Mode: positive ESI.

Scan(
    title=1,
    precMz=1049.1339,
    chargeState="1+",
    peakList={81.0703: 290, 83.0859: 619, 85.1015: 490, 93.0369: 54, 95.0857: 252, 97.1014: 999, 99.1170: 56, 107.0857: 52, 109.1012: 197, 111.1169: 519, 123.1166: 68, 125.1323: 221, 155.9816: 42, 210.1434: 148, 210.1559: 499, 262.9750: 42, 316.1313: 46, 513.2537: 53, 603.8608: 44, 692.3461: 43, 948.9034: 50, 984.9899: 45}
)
Fragments with one fitting formula: 125.1323 C9H17+, 123.1166 C9H15+, 111.1169 C8H15+, 109.1012 C8H13+, 107.0857 C8H11+, 99.1170 C7H15+, 97.1014 C7H13+, 95.0857 C7H11+, 85.1015 C6H13+, 83.0859 C6H11+, 81.0703 C6H9+. RT = 1406 s CE 30.

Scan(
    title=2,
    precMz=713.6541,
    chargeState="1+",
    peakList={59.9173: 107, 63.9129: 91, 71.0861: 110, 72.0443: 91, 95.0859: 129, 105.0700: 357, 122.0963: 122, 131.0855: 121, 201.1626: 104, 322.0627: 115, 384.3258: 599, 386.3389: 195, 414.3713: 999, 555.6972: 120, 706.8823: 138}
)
Fragments with one fitting formula: 131.0855 C10H11+, 122.0963 C8H12N+, 105.0700 C8H9+, 95.0859 C7H11+, 72.0443 C3H6NO+. RT = 1405 s CE 30.

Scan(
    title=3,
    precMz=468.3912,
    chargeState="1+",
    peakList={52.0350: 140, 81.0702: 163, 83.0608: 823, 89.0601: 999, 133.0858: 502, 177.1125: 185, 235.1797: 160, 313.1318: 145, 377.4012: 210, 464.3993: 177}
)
Fragments with one fitting formula: 133.0858 C6H13O3+, 89.0601 C4H9O2+, 83.0608 C4H7N2+, 81.0702 C6H9+. Commonly read as 133.0858 (polyethylene glycol unit), 89.0601 (polyethylene glycol unit), though other structures fit. RT = 1401 s CE 30.

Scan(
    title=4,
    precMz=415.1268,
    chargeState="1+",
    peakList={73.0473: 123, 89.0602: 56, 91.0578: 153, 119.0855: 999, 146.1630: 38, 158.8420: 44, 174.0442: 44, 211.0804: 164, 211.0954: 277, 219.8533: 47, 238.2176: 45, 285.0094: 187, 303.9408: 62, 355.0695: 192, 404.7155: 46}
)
Likely siloxane background ion. Estimated probability 0.95. RT = 1400 s CE 30.

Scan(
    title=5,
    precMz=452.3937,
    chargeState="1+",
    peakList={57.0705: (85, "C4H9+"), 66.9837: 48, 83.0860: (105, "C6H11+"), 85.1015: (63, "C6H13+"), 89.0600: 999, 95.0859: (81, "C7H11+"), 97.1015: (78, "C7H13+"), 104.9156: 51, 111.0442: (51, "C6H7O2+"), 111.1247: 48, 133.0857: 586, 145.1219: (123, "C8H17O2+"), 151.0965: (70, "C6H15O4+"), 155.0699: (80, "C8H11O3+"), 161.9201: 60, 163.1326: (127, "C8H19O3+"), 177.1126: 59, 211.2129: 542, 239.1487: (205, "C10H23O6+"), 315.1645: 61, 434.4704: 68}
)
Ion C24H54NO6+, likely [M+NH4]+ of C24H50O6; structure open. Estimated probability 0.89. RT = 1408 s CE 30.
Structure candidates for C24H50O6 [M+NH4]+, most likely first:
  30% CCCCCCCCCCCCCCOCCOCCOCCOCCOCCO
  6% CCCCCCCCCCCCC(C)OCCOCCOCCOCCOCCO (in silico)
  3% CCCCCCCCCCCC(CC)OCCOCCOCCOCCOCCO (in silico)
  61% something else

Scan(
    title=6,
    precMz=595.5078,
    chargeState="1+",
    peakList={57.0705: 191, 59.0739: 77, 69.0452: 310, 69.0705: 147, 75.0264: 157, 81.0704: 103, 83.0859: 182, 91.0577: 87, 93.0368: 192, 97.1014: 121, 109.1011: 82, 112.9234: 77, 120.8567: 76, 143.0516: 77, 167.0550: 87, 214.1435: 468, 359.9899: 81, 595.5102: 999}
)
Fragments with one fitting formula: 109.1011 C8H13+, 97.1014 C7H13+, 83.0859 C6H11+, 81.0704 C6H9+, 69.0452 C3H5N2+. RT = 1405 s CE 30.

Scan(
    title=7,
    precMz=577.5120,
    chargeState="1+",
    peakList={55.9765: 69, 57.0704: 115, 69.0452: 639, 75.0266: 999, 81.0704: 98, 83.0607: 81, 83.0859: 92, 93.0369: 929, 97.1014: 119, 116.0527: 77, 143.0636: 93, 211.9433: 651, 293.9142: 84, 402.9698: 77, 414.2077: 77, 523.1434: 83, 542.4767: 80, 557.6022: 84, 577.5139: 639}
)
Fragments with one fitting formula: 97.1014 C7H13+, 83.0859 C6H11+, 83.0607 C4H7N2+, 81.0704 C6H9+, 69.0452 C3H5N2+, 57.0704 C4H9+. RT = 1406 s CE 30.

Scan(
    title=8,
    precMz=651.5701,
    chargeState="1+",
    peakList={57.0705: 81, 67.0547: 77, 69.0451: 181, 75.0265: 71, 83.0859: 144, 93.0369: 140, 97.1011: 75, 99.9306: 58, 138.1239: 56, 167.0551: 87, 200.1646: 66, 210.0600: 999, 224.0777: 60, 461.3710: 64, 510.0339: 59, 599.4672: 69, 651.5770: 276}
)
Fragments with one fitting formula: 97.1011 C7H13+, 83.0859 C6H11+, 69.0451 C3H5N2+, 67.0547 C5H7+. RT = 1406 s CE 30.

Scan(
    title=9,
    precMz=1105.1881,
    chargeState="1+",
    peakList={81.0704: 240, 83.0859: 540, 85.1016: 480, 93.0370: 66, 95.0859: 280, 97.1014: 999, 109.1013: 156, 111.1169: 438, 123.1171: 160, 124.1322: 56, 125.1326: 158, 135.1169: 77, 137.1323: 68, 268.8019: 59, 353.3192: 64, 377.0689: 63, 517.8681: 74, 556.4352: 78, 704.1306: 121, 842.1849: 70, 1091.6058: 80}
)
Fragments with one fitting formula: 137.1323 C10H17+, 135.1169 C10H15+, 125.1326 C9H17+, 123.1171 C9H15+, 111.1169 C8H15+, 109.1013 C8H13+, 97.1014 C7H13+, 95.0859 C7H11+, 85.1016 C6H13+, 83.0859 C6H11+, 81.0704 C6H9+. RT = 1402 s CE 30.

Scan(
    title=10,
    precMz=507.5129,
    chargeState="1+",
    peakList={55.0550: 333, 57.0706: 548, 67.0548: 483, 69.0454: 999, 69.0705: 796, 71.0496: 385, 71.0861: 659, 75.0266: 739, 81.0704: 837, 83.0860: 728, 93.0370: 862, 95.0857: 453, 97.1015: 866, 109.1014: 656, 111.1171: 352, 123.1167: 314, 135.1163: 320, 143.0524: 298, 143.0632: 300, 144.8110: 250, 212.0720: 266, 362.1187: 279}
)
Fragments with one fitting formula: 123.1167 C9H15+, 111.1171 C8H15+, 109.1014 C8H13+, 97.1015 C7H13+, 95.0857 C7H11+, 83.0860 C6H11+, 81.0704 C6H9+, 71.0861 C5H11+, 71.0496 C4H7O+, 67.0548 C5H7+. RT = 1403 s CE 30.

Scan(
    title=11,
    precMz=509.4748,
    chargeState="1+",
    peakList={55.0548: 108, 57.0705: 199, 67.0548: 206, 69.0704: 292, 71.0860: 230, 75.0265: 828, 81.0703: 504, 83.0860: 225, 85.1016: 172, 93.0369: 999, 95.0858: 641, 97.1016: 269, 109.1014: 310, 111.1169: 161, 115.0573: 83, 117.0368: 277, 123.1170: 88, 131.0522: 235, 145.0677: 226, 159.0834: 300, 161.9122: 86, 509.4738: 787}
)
Fragments with one fitting formula: 123.1170 C9H15+, 111.1169 C8H15+, 109.1014 C8H13+, 97.1016 C7H13+, 95.0858 C7H11+, 85.1016 C6H13+, 83.0860 C6H11+, 81.0703 C6H9+, 71.0860 C5H11+, 69.0704 C5H9+. Candidate ion formulas, none certain: C33H65OS+ (score 0.39, explains 76%). RT = 1408 s CE 30.

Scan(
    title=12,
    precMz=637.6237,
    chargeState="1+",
    peakList={57.0706: (223, "C4H9+"), 69.0704: (318, "C5H9+"), 71.0861: (282, "C5H11+"), 75.0265: 237, 81.0704: (202, "C6H9+"), 83.0859: (206, "C6H11+"), 89.0600: 170, 93.0371: 165, 95.0042: 153, 95.0860: (315, "C7H11+"), 97.1015: (280, "C7H13+"), 100.1124: (619, "C6H14N+"), 109.1015: (221, "C8H13+"), 117.0365: 160, 295.7312: 142, 338.3415: (267, "C22H44NO+"), 355.3678: (939, "C22H47N2O+"), 364.3573: (339, "C24H46NO+"), 381.3828: 999, 470.9068: 139, 593.6187: 184, 619.6126: (190, "C40H79N2O2+")}
)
Ion C40H81N2O3+, likely [M+H]+ of C40H80N2O3; structure open. Likely class: Fatty Acyls. Estimated probability 0.76. The spectrum may be mixed. RT = 1403 s CE 30.

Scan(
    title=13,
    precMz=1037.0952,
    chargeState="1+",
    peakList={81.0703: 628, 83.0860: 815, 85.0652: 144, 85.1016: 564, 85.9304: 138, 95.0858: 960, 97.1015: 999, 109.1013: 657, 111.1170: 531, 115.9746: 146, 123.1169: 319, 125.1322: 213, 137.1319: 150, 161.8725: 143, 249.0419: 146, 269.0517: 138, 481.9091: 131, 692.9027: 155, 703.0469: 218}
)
Fragments with one fitting formula: 125.1322 C9H17+, 123.1169 C9H15+, 111.1170 C8H15+, 109.1013 C8H13+, 97.1015 C7H13+, 95.0858 C7H11+, 85.1016 C6H13+, 85.0652 C5H9O+, 83.0860 C6H11+, 81.0703 C6H9+. RT = 1404 s CE 30.

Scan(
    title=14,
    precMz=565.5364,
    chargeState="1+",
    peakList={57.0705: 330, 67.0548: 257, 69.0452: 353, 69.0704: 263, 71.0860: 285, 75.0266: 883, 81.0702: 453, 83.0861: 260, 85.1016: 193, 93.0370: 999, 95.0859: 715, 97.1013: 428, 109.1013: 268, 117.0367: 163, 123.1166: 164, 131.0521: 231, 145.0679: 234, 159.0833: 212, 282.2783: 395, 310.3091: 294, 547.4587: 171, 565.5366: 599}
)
Fragments with one fitting formula: 123.1166 C9H15+, 109.1013 C8H13+, 97.1013 C7H13+, 95.0859 C7H11+, 85.1016 C6H13+, 83.0861 C6H11+, 81.0702 C6H9+, 71.0860 C5H11+, 69.0704 C5H9+, 69.0452 C3H5N2+, 67.0548 C5H7+. Candidate ion formulas, none certain: C37H73OS+ (score 0.19, explains 73%). The spectrum may be mixed. RT = 1404 s CE 30.

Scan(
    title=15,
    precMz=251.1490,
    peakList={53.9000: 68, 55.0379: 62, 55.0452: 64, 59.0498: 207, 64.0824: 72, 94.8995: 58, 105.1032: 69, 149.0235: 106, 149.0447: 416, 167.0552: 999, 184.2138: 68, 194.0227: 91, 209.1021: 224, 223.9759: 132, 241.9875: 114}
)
Likely siloxane background ion. Estimated probability 0.95. RT = 1406 s CE 30.

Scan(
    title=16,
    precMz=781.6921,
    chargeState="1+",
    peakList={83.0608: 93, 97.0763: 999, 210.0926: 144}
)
Fragments with one fitting formula: 97.0763 C5H9N2+, 83.0608 C4H7N2+. RT = 1405 s CE 30.

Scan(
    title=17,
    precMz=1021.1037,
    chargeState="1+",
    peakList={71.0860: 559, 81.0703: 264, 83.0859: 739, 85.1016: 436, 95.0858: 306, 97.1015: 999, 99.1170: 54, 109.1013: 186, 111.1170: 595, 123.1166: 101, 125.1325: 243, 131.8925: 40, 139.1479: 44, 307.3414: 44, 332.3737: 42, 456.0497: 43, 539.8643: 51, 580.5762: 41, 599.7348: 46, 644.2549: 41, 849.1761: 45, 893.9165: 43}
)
Fragments with one fitting formula: 125.1325 C9H17+, 123.1166 C9H15+, 111.1170 C8H15+, 109.1013 C8H13+, 99.1170 C7H15+, 97.1015 C7H13+, 95.0858 C7H11+, 85.1016 C6H13+, 83.0859 C6H11+, 81.0703 C6H9+, 71.0860 C5H11+. RT = 1401 s CE 30.

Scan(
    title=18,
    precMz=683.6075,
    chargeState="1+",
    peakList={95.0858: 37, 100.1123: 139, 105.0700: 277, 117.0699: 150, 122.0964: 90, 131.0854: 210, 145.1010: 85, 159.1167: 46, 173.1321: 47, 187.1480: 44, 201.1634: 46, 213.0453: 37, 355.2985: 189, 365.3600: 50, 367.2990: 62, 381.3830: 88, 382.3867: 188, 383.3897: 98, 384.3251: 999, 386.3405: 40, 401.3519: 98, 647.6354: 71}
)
Fragments with one fitting formula: 145.1010 C11H13+, 131.0854 C10H11+, 122.0964 C8H12N+, 117.0699 C9H9+, 105.0700 C8H9+, 100.1123 C6H14N+. RT = 1408 s CE 30.

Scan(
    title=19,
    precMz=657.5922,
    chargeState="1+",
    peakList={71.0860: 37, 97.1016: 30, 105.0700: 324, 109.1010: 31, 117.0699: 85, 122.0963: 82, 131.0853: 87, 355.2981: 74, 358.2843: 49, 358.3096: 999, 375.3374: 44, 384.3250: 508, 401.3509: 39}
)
Best ion formula, uncertain: C42H77N2O3+. RT = 1407 s CE 30.

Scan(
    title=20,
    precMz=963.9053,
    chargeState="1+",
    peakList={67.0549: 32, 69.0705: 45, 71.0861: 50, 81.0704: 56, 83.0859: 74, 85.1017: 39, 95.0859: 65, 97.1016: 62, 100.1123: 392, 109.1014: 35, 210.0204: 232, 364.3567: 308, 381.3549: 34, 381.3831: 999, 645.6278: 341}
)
Fragments with one fitting formula: 100.1123 C6H14N+, 97.1016 C7H13+, 95.0859 C7H11+, 83.0859 C6H11+, 81.0704 C6H9+. RT = 1404 s CE 30.

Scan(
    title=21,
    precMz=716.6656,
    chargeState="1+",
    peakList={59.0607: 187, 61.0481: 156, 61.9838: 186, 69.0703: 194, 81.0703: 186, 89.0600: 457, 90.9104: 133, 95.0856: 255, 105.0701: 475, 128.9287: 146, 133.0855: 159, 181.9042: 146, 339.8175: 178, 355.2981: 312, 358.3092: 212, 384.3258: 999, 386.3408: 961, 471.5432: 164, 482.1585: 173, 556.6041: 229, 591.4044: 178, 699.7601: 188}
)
Fragments with one fitting formula: 105.0701 C8H9+, 95.0856 C7H11+, 89.0600 C4H9O2+, 81.0703 C6H9+, 69.0703 C5H9+, 59.0607 C2H7N2+. Commonly read as 89.0600 (polyethylene glycol unit), though other structures fit. RT = 1403 s CE 30.

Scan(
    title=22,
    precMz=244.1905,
    peakList={66.9890: 155, 69.0705: (252, "C5H9+"), 81.0703: (524, "C6H9+"), 83.0859: (489, "C6H11+"), 84.9603: 200, 90.9770: 171, 95.0858: (356, "C7H11+"), 107.0858: (207, "C8H11+"), 107.9669: 665, 121.1010: (327, "C9H13+"), 137.1316: 154, 154.1224: (460, "C9H16NO+"), 163.1479: (999, "C12H19+"), 164.1128: 159, 180.1738: 256, 181.1586: (454, "C12H21O+"), 226.1799: (837, "C13H24NO2+")}
)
Ion C13H26NO3+, likely [M+H]+ of C13H25NO3; structure open. Estimated probability 0.90. RT = 1407 s CE 30.
Structure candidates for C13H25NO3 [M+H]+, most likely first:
  12% 13-amino-13-oxotridecanoic acid, NC(=O)CCCCCCCCCCCC(=O)O (in silico)
  88% something else

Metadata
Instrument: Thermo Q Exactive HF-X Orbitrap
Preparation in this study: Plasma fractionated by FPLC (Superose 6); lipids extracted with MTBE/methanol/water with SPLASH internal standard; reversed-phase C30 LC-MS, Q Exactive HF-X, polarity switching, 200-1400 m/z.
Method: reversed phase C30, polarity switching
Run type: pooled QC
Sample: sec fraction: QC Pool; material: Blood (plasma); sample source: Plasma VLDL Fraction
Title: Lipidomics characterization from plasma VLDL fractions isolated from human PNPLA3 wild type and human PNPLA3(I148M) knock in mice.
